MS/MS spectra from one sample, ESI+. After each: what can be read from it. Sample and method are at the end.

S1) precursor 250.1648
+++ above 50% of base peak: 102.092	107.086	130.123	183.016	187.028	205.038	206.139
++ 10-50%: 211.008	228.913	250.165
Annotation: Tentative composition C11H24NO5+. Some main peaks are unassigned, so the spectrum may be mixed. It comes off at 1.0 min.

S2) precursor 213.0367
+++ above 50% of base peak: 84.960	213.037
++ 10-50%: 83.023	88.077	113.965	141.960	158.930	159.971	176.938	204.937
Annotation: No confident formula. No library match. It comes off at 1.2 min.

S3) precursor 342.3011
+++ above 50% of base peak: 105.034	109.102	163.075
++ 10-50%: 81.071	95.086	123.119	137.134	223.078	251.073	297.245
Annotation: Likely formula C20H36O3 ([M+NH4]+, ion C20H40NO3+). It comes off at 5.2 min.
Peak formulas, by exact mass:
m/z 95.086 C7H11+
m/z 105.034 C7H5O+
m/z 109.102 C8H13+
m/z 137.134 C10H17+

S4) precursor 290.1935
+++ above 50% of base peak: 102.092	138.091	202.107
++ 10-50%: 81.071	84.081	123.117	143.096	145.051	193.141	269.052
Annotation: Tentative composition C12H29NNaO5+. This ion alone may not settle the call. It comes off at 2.8 min.
Peak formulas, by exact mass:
m/z 81.071 C6H9+
m/z 84.081 C5H10N+
m/z 102.092 C5H12NO+
m/z 138.091 C8H12NO+

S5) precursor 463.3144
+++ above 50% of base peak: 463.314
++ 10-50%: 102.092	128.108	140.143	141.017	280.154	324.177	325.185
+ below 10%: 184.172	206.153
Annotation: The ion is C24H44N2NaO5+. This ion alone may not settle the call. It comes off at 1.7 min.

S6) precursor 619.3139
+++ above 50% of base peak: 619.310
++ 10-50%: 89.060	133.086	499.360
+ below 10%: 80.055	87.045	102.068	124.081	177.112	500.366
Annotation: Small ions: 89.060 C4H9O2+, 87.045 C4H7O2+. No confident formula. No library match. It comes off at 5.5 min.

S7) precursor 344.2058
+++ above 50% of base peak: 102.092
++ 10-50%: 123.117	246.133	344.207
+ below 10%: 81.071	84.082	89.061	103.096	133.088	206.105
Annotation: Small ions: 102.092 C5H12NO+. Formula candidates: C17H30NO6+ 0.44. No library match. It comes off at 0.7 min.

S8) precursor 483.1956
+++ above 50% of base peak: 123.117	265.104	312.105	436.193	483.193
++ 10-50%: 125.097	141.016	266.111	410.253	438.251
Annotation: No confident formula. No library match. It comes off at 4.7 min.

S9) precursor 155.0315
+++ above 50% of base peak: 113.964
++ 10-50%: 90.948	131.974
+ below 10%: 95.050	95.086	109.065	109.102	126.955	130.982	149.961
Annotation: No confident formula. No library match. It comes off at 0.8 min.

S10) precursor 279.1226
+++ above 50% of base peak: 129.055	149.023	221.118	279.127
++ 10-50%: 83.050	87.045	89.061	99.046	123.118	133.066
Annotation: Likely formula C15H18O5 ([M+H]+, ion C15H19O5+). It comes off at 3.1 min.
Peak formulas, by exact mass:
m/z 129.055 C6H9O3+
m/z 149.023 C8H5O3+
m/z 221.118 C13H17O3+ loss of C2H2O2
m/z 279.127 precursor

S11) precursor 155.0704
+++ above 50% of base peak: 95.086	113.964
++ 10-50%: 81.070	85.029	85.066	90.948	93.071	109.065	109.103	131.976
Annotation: The ion is C8H11O3+. Possibly formed in the source. Some main peaks are unassigned, so the spectrum may be mixed. It comes off at 3.5 min.

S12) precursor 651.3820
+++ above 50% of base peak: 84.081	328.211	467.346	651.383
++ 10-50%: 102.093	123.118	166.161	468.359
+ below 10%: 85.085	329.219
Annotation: Small ions: 84.081 C5H10N+. No confident formula. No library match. It comes off at 2.0 min.

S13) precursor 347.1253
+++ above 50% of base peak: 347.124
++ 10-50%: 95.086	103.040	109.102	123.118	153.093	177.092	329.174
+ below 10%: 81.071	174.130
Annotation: Tentative composition C20H20NaO4+. This ion alone may not settle the call. It comes off at 5.3 min.

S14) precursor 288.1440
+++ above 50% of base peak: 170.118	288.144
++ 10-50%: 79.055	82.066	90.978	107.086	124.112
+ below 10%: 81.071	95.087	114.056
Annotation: Formula candidates: C13H22NO6+ 0.54. Assuming C13H22NO6+: fragment formulas: 170.118 C9H16NO2+, 107.086 C8H11+, 79.055 C6H7+. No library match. It comes off at 0.8 min.

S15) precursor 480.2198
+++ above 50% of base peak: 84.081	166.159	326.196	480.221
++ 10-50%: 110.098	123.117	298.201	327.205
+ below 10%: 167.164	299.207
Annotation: Small ions: 166.159 C11H20N+, 84.081 C5H10N+. Formula candidates: C22H35NNaO9+ 0.42. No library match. It comes off at 2.1 min.

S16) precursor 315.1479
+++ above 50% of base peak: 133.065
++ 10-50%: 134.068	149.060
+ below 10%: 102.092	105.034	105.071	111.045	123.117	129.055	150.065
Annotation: Formula candidates: C13H23N4O3S+ 0.10. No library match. It comes off at 4.6 min.

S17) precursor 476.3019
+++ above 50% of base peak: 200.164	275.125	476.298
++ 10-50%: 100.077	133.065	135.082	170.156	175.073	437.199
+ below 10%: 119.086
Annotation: Small ions: 119.086 C9H11+. No confident formula. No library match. It comes off at 5.1 min.

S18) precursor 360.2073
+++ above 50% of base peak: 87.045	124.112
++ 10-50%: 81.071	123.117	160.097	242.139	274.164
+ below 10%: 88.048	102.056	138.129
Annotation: Small ions: 138.129 C9H16N+, 124.112 C8H14N+, 102.056 C4H8NO2+, 87.045 C4H7O2+. No confident formula. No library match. It comes off at 4.0 min.

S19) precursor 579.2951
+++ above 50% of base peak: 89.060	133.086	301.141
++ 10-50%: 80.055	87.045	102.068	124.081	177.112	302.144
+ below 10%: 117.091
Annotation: Small ions: 89.060 C4H9O2+, 87.045 C4H7O2+. No confident formula. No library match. It comes off at 5.4 min.

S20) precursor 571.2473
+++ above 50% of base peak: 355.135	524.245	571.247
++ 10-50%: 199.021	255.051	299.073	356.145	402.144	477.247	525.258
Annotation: No confident formula. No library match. It comes off at 5.1 min.

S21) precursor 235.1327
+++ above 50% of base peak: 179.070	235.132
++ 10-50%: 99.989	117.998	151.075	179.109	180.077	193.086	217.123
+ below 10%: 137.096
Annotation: Tentative composition C14H19O3+. It comes off at 2.8 min.
Peak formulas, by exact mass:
m/z 137.096 C9H13O+ loss of C5H6O2
m/z 151.075 C9H11O2+ loss of C5H8O
m/z 179.070 C10H11O3+ loss of C4H8
m/z 193.086 C11H13O3+ loss of C3H6
m/z 217.123 C14H17O2+ loss of H2O
m/z 235.132 precursor

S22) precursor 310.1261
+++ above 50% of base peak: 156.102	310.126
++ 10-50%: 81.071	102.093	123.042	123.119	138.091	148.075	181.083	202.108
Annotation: Tentative composition C13H21NNaO6+. It comes off at 2.5 min.
Peak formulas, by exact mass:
m/z 123.042 C5H8NaO2+
m/z 138.091 C8H12NO+
m/z 148.075 C9H10NO+
m/z 156.102 C8H14NO2+
m/z 181.083 C8H14NaO3+
m/z 202.108 C9H16NO4+
m/z 310.126 precursor

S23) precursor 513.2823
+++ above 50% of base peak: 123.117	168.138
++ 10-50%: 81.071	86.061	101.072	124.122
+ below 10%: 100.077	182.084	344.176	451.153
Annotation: Small ions: 86.061 C4H8NO+. No confident formula. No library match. It comes off at 5.2 min.

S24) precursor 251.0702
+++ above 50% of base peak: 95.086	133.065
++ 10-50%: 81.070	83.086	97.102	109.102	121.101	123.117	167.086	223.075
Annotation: Tentative composition C16H11O3+. It comes off at 5.3 min.

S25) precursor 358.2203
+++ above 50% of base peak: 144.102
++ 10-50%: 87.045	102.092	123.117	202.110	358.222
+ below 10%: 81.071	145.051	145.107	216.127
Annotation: Small ions: 145.051 C7H5N4+, 102.092 C5H12NO+, 87.045 C4H7O2+. No confident formula. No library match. It comes off at 2.2 min.

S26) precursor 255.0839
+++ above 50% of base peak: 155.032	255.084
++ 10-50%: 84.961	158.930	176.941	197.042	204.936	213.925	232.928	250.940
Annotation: Tentative composition C10H16NaO6+. It comes off at 1.8 min.

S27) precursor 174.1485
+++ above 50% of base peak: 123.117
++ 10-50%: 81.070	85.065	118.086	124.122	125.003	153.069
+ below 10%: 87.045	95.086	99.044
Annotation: Tentative composition C9H20NO2+. This spectrum alone may not be enough to confirm it. It comes off at 1.9 min.

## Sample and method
Listed for the study as a whole: Homo sapiens, environmental samples
Instrument: Orbitrap (Q-Exactive)
Study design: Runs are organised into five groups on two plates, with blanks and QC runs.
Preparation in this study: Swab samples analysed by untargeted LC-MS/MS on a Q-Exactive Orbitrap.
Material: swab
